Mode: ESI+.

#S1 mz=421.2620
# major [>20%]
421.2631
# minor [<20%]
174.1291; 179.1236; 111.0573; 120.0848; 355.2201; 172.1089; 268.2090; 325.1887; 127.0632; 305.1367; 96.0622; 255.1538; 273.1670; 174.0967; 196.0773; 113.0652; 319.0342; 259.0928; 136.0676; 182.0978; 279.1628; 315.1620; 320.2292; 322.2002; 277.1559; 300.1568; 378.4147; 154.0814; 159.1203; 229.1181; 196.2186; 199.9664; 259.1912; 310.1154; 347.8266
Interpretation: By mass alone: 174.1291 C12H16N+, 172.1089 C7H14N3O2+. Retention time: 229 s.

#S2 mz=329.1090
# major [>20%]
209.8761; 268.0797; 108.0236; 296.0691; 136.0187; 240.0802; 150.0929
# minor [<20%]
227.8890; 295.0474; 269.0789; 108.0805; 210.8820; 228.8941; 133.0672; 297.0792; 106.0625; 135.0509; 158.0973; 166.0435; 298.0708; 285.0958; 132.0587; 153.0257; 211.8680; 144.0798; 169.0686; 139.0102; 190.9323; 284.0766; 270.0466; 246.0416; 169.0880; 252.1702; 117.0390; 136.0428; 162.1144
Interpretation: By mass alone: 158.0973 C11H12N+, 150.0929 C9H12NO+. Retention time: 233 s.

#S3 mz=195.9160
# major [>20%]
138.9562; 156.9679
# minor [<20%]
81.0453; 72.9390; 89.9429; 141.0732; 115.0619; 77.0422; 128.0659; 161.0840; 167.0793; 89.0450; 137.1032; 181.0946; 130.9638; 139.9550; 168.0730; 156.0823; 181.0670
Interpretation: Reads as inorganic or metal-containing ion. This scan alone may not settle the call. Retention time: 234 s.

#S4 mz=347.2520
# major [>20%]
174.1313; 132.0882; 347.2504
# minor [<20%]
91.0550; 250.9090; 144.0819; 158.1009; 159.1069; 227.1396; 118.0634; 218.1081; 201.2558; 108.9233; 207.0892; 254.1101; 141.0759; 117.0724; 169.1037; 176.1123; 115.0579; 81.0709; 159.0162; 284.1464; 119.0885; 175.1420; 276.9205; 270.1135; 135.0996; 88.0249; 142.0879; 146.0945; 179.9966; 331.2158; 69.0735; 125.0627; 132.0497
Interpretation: Possibly a dimer of the ion at 174.1313. By mass alone: 144.0819 C10H10N+, 91.0550 C7H7+, 81.0709 C6H9+. Often a marker: 91.0550 (benzyl or tropylium); isomers are possible. Retention time: 235 s.

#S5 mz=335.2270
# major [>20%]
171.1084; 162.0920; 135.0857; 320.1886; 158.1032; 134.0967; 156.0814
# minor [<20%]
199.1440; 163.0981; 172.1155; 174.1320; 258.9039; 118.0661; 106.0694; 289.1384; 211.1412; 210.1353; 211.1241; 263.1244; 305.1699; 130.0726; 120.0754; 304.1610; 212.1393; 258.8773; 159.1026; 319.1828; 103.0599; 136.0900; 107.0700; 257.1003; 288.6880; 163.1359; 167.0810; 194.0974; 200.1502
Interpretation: By mass alone: 159.1026 C8H15O3+, 134.0967 C9H12N+, 118.0661 C8H8N+. Retention time: 245 s.

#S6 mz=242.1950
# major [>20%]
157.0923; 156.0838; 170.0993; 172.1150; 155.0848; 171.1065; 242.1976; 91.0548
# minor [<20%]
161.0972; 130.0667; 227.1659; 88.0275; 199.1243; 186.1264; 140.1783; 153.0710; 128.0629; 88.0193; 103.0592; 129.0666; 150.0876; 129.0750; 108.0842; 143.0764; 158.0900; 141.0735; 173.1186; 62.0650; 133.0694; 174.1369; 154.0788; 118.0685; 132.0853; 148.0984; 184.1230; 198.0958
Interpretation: No confident match or formula. Retention time: 250 s.

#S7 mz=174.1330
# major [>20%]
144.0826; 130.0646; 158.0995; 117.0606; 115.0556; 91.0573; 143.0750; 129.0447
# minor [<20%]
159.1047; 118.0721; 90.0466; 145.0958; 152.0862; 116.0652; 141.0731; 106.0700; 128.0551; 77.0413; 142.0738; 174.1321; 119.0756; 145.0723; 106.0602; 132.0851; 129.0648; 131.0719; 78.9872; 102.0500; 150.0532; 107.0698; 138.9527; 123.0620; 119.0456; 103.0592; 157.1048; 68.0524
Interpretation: Precursor loses C5H8 to 106.0700. Retention time: 255 s.

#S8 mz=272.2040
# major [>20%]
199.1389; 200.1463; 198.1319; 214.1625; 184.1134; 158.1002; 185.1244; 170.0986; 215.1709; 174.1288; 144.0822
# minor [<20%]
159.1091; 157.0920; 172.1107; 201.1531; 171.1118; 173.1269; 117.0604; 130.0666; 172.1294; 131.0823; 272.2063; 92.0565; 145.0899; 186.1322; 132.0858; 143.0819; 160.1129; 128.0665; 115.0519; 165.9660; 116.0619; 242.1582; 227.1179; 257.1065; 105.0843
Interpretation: By mass alone: 144.0822 C10H10N+, 130.0666 C9H8N+. Retention time: 256 s.

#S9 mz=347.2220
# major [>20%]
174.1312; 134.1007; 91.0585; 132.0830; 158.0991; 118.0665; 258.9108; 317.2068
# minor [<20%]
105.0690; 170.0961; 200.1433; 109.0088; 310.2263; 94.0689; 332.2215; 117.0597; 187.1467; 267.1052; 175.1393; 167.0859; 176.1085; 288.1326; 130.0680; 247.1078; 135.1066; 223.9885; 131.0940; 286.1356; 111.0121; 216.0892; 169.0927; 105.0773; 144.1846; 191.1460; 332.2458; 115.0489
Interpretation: By mass alone: 118.0665 C8H8N+. Retention time: 282 s.

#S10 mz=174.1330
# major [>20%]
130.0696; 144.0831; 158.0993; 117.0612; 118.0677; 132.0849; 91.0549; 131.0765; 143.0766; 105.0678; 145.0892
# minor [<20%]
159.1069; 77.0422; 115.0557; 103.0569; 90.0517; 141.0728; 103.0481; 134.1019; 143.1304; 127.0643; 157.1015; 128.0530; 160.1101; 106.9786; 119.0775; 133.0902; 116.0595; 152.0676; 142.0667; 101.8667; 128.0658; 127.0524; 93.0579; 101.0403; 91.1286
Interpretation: Precursor loses C3H6 to 132.0849. Retention time: 283 s.

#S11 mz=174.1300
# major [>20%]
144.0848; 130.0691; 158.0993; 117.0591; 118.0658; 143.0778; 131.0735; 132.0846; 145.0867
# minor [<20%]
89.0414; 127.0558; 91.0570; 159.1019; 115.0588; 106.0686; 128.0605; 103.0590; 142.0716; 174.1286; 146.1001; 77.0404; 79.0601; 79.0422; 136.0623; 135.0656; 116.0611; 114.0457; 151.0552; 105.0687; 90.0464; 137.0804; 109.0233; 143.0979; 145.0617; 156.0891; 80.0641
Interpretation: Ion formula probably C12H16N+. This scan alone may not settle the call. Much of the strong signal is not assigned to this ion. Retention time: 284 s.

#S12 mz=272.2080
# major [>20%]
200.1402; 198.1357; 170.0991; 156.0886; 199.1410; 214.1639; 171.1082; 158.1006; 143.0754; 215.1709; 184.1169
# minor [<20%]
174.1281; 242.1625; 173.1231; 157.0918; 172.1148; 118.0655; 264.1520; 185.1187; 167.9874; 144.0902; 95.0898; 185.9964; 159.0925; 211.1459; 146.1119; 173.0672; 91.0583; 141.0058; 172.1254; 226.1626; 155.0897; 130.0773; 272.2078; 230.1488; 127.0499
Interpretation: Unassigned. Retention time: 294 s.

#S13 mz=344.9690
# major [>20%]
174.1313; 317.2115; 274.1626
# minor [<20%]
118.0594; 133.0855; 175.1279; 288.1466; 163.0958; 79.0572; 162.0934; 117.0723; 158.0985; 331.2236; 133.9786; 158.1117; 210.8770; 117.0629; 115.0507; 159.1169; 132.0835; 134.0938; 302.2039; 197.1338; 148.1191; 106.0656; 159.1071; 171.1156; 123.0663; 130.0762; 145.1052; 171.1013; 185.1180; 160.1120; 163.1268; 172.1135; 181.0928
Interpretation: By mass alone: 115.0507 C4H7N2O2+, 106.0656 C7H8N+. Retention time: 298 s.

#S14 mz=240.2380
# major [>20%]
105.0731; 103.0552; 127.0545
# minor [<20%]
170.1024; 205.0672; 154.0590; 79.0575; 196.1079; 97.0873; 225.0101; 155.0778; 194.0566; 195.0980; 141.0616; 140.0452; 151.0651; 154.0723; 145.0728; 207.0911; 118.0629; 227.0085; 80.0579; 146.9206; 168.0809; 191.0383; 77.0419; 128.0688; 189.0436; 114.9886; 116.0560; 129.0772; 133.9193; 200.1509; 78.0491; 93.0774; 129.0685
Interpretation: No confident match or formula. Retention time: 323 s.

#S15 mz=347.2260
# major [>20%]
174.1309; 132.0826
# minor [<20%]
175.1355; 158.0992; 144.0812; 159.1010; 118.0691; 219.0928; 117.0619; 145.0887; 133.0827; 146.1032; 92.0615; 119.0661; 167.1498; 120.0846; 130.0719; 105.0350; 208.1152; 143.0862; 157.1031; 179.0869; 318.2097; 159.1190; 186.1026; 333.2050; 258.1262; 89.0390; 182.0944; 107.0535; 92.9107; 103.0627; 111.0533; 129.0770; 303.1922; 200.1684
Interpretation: Ion formula probably C22H27N4+. Much of the strong signal is not assigned to this ion. Retention time: 334 s.

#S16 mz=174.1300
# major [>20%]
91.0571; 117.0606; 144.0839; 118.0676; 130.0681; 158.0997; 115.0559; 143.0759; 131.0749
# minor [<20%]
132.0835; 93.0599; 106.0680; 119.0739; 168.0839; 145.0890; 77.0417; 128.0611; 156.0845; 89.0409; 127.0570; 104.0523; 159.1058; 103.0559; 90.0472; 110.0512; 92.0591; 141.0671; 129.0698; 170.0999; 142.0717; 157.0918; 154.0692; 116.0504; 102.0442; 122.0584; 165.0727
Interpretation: Precursor loses C3H6 to 132.0835, C4H8 to 118.0676, C3H9N to 115.0559. By mass alone: 116.0504 C8H6N+. Retention time: 341 s.

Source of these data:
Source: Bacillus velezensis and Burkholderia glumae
Mass spectrometer: Xevo G2 Q-Tof
Preparation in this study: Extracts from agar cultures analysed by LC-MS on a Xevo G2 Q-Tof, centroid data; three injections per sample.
Treatment: co-culture with B. glumae
Setting: co-culture zone, B. velezensis side
Study: Cocultivos B. velezensis contra patogenos B. glumae, G. graminis y R. solani
Accession: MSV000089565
